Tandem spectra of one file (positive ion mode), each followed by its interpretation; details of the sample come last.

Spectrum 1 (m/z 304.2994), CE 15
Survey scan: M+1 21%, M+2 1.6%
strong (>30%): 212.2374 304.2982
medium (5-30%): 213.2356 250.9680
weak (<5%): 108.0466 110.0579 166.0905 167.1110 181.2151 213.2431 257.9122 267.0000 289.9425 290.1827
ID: Tentatively Benzododecinium, CCCCCCCCCCCC[N+](C)(C)Cc1ccccc1 or a related isomer (C21H38N, [M]+). Likely class: Benzene and substituted derivatives. RT = 134 s.
Possible structures for C21H38N [M]+ (probability): Benzododecinium, CCCCCCCCCCCC[N+](C)(C)Cc1ccccc1, p=0.56 | none of these, p=0.44
Annotated peaks: m/z 212.2374 C14H30N+ | m/z 304.2982 C21H38N+ (precursor)

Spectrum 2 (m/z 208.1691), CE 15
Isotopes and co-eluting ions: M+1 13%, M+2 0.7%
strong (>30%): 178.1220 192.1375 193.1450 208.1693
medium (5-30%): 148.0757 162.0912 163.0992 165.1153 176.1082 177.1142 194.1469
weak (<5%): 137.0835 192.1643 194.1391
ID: Ion formula probably C13H22NO+. RT = 135 s.
Possible structures for C13H21NO [M+H]+ (probability): CC(C)(C)c1ccc(O)c(C(C)(C)C)n1 (in silico), p=0.13 | none of these, p=0.87
Annotated peaks: m/z 178.1220 C11H16NO+ | m/z 192.1375 C12H18NO+ | m/z 193.1450 C12H19NO+• | m/z 208.1693 C13H22NO+ (precursor)

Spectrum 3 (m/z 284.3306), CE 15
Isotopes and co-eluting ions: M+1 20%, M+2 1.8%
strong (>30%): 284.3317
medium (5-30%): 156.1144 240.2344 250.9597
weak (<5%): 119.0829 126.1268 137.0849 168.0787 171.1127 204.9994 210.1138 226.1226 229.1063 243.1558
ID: Ion formula probably C19H42N+. RT = 132 s

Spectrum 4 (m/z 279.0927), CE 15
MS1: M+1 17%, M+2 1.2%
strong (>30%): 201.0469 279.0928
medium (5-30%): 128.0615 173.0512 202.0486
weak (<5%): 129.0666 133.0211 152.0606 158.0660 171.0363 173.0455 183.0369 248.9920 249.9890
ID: Tentatively Triphenylphosphine oxide, O=P(c1ccccc1)(c1ccccc1)c1ccccc1 (C18H15OP, [M+H]+). Likely class: Benzene and substituted derivatives. A better scan would help confirm this. RT = 140 s.
Possible structures for C18H15OP [M+H]+ (probability): Triphenylphosphine oxide, O=P(c1ccccc1)(c1ccccc1)c1ccccc1, p=0.70 | none of these, p=0.30
Annotated peaks: m/z 201.0469 C12H10OP+ | m/z 279.0928 C18H16OP+ (precursor)

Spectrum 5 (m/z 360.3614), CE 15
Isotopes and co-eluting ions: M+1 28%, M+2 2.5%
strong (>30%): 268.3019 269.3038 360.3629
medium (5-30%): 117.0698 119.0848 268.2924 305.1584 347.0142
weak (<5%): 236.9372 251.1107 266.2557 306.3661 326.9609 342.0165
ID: Ion formula probably C25H46N+. RT = 156 s

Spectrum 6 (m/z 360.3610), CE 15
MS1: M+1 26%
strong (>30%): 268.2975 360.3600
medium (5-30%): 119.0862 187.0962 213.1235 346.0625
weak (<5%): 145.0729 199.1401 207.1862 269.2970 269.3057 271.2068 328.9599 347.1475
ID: Ion formula probably C25H46N+. A better scan would help confirm this. RT = 123 s

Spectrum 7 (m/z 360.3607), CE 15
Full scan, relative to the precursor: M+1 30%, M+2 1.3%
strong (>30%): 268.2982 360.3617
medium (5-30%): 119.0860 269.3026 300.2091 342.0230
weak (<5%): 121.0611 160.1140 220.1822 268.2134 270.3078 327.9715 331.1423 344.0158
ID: Ion formula probably C25H46N+. RT = 139 s

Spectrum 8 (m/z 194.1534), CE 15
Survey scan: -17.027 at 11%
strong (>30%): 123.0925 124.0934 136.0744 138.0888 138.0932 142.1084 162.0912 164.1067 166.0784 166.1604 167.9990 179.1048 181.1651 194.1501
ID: Fragments with one fitting formula: 164.1067 C10H14NO+. Formula: undetermined. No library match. RT = 133 s

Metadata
Instrument: Waters SYNAPT G2-S
